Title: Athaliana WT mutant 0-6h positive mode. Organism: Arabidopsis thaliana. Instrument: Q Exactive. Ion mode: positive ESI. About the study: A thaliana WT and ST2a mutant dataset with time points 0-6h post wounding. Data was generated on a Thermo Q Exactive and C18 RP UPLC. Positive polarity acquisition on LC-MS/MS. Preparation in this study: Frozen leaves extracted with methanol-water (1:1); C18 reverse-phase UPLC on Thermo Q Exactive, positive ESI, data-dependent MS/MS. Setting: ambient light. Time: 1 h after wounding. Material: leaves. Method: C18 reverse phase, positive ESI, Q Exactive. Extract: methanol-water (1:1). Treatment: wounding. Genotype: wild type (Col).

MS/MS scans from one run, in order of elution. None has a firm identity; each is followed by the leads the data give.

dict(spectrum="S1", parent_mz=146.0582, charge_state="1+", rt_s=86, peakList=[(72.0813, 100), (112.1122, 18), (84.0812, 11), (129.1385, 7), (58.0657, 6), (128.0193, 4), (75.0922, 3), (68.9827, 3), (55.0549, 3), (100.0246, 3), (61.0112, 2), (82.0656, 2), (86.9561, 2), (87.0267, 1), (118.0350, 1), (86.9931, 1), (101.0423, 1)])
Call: Small ions: 58.0657 C3H8N+. Formula: undetermined. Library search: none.

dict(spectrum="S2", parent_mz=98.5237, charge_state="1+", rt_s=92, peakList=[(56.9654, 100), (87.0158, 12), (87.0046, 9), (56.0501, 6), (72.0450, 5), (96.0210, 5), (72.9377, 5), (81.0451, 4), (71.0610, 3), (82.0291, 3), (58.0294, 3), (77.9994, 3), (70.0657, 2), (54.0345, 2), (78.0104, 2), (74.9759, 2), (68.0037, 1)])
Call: Formula: undetermined. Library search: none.

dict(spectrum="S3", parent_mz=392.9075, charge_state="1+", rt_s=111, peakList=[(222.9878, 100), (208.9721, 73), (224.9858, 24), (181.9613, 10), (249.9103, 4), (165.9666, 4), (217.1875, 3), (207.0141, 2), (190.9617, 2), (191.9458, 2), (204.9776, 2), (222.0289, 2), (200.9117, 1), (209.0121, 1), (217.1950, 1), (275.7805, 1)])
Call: Reads as inorganic or metal-containing ion. (p = 0.65)

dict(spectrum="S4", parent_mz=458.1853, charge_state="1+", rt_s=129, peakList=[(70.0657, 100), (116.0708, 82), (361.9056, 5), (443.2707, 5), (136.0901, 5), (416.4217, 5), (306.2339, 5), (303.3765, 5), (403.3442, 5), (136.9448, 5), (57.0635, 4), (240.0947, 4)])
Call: Small ions: 116.0708 C5H10NO2+, 70.0657 C4H8N+. Often a marker: 70.0657 (proline immonium); isomers are possible. Formula: undetermined. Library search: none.

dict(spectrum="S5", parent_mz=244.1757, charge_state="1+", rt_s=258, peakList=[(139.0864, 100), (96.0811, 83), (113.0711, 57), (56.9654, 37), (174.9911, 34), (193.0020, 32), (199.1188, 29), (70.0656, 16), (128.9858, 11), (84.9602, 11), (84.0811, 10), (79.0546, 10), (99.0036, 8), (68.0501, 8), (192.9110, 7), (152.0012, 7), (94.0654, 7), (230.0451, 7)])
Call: Neutral losses: C2H7N to 199.1188. Small ions: 113.0711 C5H9N2O+. Formula candidates: C10H22N5O2+ 0.10. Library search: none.

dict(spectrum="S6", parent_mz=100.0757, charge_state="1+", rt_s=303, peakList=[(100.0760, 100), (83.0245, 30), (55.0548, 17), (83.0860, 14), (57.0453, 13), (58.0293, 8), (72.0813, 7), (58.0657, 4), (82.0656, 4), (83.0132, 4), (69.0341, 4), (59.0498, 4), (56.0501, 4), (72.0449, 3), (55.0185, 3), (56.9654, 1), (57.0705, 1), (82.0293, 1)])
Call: Best ion formula, uncertain: C5H10NO+.

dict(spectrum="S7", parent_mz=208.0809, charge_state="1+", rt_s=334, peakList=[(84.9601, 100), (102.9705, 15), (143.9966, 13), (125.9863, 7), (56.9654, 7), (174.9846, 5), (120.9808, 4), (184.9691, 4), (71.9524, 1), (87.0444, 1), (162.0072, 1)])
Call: Best ion formula, uncertain: C7H14NO6+. This ion alone may not settle the call. Some main peaks are unassigned, so the spectrum may be mixed.

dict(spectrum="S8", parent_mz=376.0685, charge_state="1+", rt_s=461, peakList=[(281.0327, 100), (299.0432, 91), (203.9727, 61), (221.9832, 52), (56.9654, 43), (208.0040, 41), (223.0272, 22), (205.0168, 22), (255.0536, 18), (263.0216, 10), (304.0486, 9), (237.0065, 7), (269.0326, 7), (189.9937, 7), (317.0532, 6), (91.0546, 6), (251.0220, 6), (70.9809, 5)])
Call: Reads as metal adduct ion. (p = 0.68)

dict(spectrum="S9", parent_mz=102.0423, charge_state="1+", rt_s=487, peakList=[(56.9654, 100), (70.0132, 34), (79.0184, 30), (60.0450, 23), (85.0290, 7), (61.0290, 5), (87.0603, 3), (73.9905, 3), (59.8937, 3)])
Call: Small ions: 61.0290 C2H5O2+, 60.0450 C2H6NO+. Formula: undetermined. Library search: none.

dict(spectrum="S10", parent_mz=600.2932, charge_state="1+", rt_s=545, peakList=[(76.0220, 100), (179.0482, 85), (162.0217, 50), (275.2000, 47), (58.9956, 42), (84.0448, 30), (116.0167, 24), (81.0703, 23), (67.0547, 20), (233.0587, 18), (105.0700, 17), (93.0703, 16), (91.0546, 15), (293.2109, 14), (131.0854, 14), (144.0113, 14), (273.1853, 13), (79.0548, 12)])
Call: Best ion formula, uncertain: C28H46N3O9S+. Likely class: Carboxylic acids and derivatives. (p = 0.86).
Peak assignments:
m/z 58.9956 C2H3S+
m/z 67.0547 C5H7+
m/z 76.0220 C2H6NS+
m/z 79.0548 C6H7+
m/z 81.0703 C6H9+
m/z 84.0448 C4H6NO+
m/z 91.0546 C7H7+
m/z 93.0703 C7H9+
m/z 105.0700 C8H9+
m/z 116.0167 C4H6NOS+
m/z 131.0854 C10H11+
m/z 144.0113 C5H6NO2S+
m/z 162.0217 C5H8NO3S+
m/z 273.1853 C18H25O2+
m/z 293.2109 C18H29O3+

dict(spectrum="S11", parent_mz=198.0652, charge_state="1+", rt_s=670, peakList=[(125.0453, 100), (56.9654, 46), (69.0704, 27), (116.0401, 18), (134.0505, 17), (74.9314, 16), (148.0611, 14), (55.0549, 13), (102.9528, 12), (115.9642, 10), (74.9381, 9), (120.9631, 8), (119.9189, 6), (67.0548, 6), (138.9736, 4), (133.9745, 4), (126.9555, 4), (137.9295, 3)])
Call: Neutral losses: CH2O2 + H2O to 134.0505. Small ions: 67.0548 C5H7+, 55.0549 C4H7+. Formula: undetermined. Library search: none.

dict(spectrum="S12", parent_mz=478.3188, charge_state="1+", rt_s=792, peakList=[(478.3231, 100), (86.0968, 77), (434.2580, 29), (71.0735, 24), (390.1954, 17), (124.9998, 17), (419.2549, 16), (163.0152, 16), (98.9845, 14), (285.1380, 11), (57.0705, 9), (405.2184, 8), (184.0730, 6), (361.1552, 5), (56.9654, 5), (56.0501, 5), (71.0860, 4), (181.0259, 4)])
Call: [M+H]+ of C33H39N3; a weak lead is CCN=C1C=CC(=C(c2ccc(N(CC)CC)cc2)c2ccc(N(CC)CC)cc2)c2ccccc21 or something close to it. (p = 0.50).
Peak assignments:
m/z 56.0501 C3H6N+
m/z 57.0705 C4H9+
m/z 71.0860 C5H11+
m/z 86.0968 C5H12N+
m/z 285.1380 C20H17N2+
m/z 478.3231 precursor
Possible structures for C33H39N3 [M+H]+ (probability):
CCN=C1C=CC(=C(c2ccc(N(CC)CC)cc2)c2ccc(N(CC)CC)cc2)c2ccccc21 (0.39)
none of these (0.61)

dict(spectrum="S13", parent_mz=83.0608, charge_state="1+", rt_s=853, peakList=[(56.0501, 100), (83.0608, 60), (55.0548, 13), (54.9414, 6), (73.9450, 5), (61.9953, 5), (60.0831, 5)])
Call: Neutral losses: HCN to 56.0501. Small ions: 56.0501 C3H6N+, 55.0548 C4H7+. Formula: undetermined. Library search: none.

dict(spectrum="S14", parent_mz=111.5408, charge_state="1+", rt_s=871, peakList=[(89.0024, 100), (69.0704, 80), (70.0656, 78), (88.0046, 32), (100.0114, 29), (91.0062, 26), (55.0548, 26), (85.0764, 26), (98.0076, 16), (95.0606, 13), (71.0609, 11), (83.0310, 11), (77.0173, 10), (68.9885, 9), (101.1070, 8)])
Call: Formula: undetermined. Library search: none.

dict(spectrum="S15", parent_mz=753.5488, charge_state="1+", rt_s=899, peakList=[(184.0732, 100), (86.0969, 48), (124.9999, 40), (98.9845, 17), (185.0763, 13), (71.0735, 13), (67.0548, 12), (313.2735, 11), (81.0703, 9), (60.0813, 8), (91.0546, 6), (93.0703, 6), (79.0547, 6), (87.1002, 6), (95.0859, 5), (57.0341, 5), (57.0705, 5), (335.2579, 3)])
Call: Small ions: 95.0859 C7H11+, 93.0703 C7H9+, 91.0546 C7H7+, 86.0969 C5H12N+, 81.0703 C6H9+, 79.0547 C6H7+, 67.0548 C5H7+, 60.0813 C3H10N+. Formula: undetermined. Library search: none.

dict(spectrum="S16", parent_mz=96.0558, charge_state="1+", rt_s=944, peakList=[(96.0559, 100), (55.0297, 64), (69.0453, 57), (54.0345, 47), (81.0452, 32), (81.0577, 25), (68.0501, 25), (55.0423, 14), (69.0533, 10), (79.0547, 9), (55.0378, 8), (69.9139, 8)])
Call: Best ion formula, uncertain: C4H6N3+. (p = 0.70).
Peak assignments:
m/z 54.0345 C3H4N+ loss of CH2N2
m/z 55.0297 C2H3N2+ loss of C2H3N
m/z 69.0453 C3H5N2+ loss of HCN
m/z 96.0559 precursor
Possible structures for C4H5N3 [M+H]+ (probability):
2-aminopyrimidine, Nc1ncccn1 (0.14)
none of these (0.86)

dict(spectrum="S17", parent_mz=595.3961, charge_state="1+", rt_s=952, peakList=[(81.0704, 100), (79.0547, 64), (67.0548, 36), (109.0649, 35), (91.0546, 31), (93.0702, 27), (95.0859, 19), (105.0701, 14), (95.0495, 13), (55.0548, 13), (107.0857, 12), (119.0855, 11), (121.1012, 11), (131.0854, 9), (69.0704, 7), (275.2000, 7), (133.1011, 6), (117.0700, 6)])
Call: Small ions: 133.1011 C10H13+, 131.0854 C10H11+, 121.1012 C9H13+, 119.0855 C9H11+, 117.0700 C9H9+, 109.0649 C7H9O+, 107.0857 C8H11+, 105.0701 C8H9+, 95.0859 C7H11+, 95.0495 C6H7O+, 93.0702 C7H9+, 91.0546 C7H7+, 81.0704 C6H9+, 79.0547 C6H7+, 69.0704 C5H9+, 67.0548 C5H7+, 55.0548 C4H7+. Often a marker: 91.0546 (benzyl or tropylium); isomers are possible. Formula candidates: C37H55O6+ 0.29. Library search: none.

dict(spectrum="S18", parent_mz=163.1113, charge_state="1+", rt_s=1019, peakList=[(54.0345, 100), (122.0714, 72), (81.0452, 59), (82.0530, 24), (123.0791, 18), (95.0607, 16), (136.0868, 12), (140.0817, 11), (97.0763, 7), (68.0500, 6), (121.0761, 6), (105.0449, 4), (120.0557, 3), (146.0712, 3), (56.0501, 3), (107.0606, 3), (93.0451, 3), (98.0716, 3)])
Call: The ion is C11H15O+. This ion alone may not settle the call. Some main peaks are unassigned, so the spectrum may be mixed.

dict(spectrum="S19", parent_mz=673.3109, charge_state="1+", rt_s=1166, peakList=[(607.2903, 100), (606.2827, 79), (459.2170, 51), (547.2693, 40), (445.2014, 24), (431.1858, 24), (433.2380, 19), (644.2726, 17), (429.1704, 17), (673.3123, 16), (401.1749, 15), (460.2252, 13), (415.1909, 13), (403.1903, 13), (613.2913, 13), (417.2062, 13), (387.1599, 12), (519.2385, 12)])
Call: Neutral losses: C2H4O2 to 613.2913. Formula candidates: C38H45N2O9+ 0.12. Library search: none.
